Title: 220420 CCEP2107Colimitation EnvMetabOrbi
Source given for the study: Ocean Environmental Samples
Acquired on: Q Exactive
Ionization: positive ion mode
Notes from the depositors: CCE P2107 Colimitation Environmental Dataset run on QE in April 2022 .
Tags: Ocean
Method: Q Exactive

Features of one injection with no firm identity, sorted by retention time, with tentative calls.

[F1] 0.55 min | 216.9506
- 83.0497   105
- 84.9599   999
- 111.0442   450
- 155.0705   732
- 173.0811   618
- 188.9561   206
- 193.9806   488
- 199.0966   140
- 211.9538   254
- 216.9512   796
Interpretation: Reads as inorganic or metal-containing ion. This scan alone may not settle the call. Estimated probability 0.78.

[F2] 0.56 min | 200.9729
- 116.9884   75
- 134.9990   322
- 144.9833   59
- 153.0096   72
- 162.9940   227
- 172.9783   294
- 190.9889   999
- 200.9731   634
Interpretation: Reads as calcium adduct ion (CaC8H3NO3+). Estimated probability 0.93.

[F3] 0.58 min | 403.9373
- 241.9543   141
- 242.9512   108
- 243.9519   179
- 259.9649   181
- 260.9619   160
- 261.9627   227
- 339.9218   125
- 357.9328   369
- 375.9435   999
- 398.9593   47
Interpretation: Reads as inorganic or metal-containing ion. Estimated probability 0.80.

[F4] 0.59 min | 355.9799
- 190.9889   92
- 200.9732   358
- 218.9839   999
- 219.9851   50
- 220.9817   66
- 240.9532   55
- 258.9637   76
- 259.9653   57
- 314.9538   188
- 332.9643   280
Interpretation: Reads as inorganic or metal-containing ion. Estimated probability 0.80.

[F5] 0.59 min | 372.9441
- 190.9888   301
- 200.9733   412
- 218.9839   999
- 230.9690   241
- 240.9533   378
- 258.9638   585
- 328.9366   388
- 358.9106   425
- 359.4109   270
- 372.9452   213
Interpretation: Reads as inorganic or metal-containing ion. Estimated probability 0.80.

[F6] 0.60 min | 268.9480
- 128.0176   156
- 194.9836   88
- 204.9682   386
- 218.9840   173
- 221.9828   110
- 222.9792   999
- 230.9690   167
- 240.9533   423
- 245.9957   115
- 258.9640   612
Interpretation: Reads as inorganic or metal-containing ion. Estimated probability 0.80.

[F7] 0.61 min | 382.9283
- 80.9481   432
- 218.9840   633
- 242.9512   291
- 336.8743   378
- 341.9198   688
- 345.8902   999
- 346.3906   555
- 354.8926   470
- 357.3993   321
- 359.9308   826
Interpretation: Reads as inorganic or metal-containing ion. Estimated probability 0.65.

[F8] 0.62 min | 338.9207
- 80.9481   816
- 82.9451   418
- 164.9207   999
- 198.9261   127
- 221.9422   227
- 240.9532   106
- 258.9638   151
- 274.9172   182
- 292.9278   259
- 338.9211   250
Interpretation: Reads as inorganic or metal-containing ion. Estimated probability 0.80.

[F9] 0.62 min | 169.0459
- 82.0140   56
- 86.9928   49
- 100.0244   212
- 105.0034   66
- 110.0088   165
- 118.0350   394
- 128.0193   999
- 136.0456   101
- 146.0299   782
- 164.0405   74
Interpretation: Reads as magnesium adduct ion (MgC5H9N2O3+). Estimated probability 0.91.

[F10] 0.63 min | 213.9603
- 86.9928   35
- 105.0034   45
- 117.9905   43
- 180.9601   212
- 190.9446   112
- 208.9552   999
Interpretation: Reads as inorganic or metal-containing ion. Estimated probability 0.80.

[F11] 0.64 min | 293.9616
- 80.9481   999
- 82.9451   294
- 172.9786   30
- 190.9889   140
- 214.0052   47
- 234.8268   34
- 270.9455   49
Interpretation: Reads as inorganic or metal-containing ion. Estimated probability 0.80.

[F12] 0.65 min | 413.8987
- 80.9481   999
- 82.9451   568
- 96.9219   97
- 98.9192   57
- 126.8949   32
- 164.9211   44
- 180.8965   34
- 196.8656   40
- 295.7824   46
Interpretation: Reads as inorganic or metal-containing ion. Estimated probability 0.80.

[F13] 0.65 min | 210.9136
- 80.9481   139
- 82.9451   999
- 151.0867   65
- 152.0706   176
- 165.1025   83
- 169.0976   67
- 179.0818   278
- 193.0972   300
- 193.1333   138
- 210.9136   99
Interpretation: No confident match or formula.

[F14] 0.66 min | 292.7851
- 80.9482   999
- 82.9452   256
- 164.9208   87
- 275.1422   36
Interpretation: Reads as inorganic or metal-containing ion. Estimated probability 0.80.

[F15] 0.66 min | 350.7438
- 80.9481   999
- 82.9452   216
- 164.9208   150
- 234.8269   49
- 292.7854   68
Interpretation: Reads as inorganic or metal-containing ion. Estimated probability 0.80.

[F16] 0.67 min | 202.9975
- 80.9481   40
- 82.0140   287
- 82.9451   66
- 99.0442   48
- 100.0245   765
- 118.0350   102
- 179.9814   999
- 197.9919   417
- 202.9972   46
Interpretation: Reads as magnesium adduct ion (MgC4H7N2O4S+). Estimated probability 0.50.

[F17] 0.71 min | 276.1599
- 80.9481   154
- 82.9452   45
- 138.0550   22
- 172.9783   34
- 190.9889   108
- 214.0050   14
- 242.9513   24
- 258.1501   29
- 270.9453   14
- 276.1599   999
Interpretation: Ion formula C16H22NO3+; adduct and structure open. This scan alone may not settle the call.

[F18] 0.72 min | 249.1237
- 80.9481   88
- 127.0755   999 C7H11O2+
- 128.0194   43
- 202.9207   142
- 220.9315   57
- 225.9368   116
- 231.1133   137 C13H15N2O2+
- 231.1488   66
- 249.1243   628 precursor
Interpretation: Ion formula C13H17N2O3+; adduct and structure open. This scan alone may not settle the call. Estimated probability 0.96.

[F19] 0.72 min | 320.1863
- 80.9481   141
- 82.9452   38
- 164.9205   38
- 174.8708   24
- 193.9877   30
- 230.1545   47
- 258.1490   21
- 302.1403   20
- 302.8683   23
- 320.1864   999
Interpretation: Best ion formula, uncertain: C18H26NO4+. This scan alone may not settle the call.

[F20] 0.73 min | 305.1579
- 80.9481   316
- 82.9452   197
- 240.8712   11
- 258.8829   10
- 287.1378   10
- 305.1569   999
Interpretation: Best ion formula, uncertain: C12H26NaO7+. This ion alone may not settle the call.

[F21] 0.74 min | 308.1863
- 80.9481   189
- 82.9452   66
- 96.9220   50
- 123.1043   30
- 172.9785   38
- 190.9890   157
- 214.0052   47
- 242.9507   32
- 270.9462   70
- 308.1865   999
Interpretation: Best ion formula, uncertain: C17H26NO4+. This scan alone may not settle the call.

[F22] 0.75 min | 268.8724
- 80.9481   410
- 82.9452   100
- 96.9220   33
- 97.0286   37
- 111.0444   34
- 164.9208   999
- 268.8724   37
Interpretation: Reads as inorganic or metal-containing ion. Estimated probability 0.80.

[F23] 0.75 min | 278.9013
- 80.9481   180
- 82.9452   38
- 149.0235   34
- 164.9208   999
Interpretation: Reads as inorganic or metal-containing ion. Estimated probability 0.80.

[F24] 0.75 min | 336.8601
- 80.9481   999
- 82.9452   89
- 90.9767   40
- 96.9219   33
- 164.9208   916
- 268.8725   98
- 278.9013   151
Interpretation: Reads as inorganic or metal-containing ion. Estimated probability 0.80.

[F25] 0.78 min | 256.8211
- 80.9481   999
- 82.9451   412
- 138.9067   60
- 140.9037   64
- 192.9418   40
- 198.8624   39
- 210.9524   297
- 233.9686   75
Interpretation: Reads as inorganic or metal-containing ion. Estimated probability 0.80.

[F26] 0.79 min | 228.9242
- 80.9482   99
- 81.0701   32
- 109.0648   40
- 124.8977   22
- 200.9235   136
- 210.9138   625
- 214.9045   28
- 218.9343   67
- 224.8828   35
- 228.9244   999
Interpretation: Reads as inorganic or metal-containing ion. Estimated probability 0.80.

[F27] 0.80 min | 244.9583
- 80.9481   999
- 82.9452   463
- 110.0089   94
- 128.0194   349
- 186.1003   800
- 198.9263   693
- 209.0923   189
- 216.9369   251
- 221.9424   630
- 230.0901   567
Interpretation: Reads as inorganic or metal-containing ion. This scan alone may not settle the call. Estimated probability 0.78.

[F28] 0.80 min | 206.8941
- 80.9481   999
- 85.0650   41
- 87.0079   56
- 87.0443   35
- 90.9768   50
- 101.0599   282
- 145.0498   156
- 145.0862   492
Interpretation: Reads as salt cluster ion (CHO2Cl2Na4+). Estimated probability 0.93.

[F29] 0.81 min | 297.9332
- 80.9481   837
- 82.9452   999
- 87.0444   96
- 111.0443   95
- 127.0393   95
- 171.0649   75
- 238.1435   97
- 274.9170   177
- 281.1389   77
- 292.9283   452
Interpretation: Reads as inorganic or metal-containing ion. This scan alone may not settle the call. Estimated probability 0.78.

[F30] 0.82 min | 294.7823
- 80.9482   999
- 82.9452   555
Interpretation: Reads as inorganic or metal-containing ion. Estimated probability 0.80.

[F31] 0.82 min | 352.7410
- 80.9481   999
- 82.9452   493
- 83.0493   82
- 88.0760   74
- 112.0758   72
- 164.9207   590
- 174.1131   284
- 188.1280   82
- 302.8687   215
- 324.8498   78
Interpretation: Reads as inorganic or metal-containing ion. Estimated probability 0.80.

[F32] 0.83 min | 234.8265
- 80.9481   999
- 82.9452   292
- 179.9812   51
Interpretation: Reads as inorganic or metal-containing ion. Estimated probability 0.80.

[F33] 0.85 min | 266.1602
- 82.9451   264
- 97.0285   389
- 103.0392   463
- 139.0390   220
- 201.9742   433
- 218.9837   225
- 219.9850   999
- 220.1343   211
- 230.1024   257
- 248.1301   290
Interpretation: Best ion formula, uncertain: C11H24NO6+. This scan alone may not settle the call.

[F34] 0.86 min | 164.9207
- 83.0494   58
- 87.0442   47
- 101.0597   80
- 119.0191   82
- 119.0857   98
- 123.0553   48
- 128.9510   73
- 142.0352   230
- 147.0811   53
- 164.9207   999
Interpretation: No annotation.
